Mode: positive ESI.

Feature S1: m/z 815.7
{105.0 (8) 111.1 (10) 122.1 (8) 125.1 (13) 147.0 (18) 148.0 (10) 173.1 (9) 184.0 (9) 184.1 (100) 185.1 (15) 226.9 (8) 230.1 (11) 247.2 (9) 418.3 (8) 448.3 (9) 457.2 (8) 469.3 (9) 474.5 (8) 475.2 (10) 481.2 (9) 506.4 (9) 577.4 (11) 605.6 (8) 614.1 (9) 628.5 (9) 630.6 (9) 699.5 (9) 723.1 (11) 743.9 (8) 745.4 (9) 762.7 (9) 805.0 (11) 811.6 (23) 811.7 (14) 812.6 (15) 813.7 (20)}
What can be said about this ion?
Ion formula probably C46H92N2O7P+. A better scan would help confirm this. Elutes at 586 s.

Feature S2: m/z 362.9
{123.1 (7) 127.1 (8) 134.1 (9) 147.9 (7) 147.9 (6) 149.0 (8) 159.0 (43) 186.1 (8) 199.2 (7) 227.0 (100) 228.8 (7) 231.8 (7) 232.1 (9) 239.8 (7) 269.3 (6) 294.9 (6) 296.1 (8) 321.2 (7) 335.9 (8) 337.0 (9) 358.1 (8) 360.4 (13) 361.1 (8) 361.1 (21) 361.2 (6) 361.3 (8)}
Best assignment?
Reads as inorganic or metal-containing ion. A better scan would help confirm this. (p = 0.70). Elutes at 630 s.

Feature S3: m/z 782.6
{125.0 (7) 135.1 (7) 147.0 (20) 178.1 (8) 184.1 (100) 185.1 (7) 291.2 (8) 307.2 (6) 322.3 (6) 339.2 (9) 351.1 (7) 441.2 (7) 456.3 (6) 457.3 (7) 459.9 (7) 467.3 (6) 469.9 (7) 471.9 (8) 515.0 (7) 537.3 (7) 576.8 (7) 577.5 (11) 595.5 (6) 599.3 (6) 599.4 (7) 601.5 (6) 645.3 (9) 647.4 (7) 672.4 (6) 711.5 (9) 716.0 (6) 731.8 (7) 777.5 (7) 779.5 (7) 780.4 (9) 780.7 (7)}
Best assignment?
Ion formula probably C45H85NO7P+. (p = 0.58). Elutes at 671 s.

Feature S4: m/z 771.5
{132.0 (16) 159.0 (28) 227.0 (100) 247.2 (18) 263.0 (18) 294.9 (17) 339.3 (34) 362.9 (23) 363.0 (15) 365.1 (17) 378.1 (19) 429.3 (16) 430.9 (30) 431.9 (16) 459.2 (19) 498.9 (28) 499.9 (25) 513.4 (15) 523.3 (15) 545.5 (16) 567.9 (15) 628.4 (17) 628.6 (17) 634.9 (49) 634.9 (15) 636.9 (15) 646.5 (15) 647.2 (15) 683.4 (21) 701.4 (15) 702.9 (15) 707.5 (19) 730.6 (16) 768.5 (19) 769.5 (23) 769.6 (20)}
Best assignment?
Ion formula probably C42H76O10P+. Elutes at 715 s.

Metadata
Organism listed for the study: Homo sapiens
Instrument: maXis
Preparation in this study: Samples extracted with ethyl acetate or methanol; analysed by LC-MS/MS on a maXis qTOF instrument.
Sample: clinical group: cystic fibrosis; extract: methanol
Study: Lung cysticFibrosis tandemMS
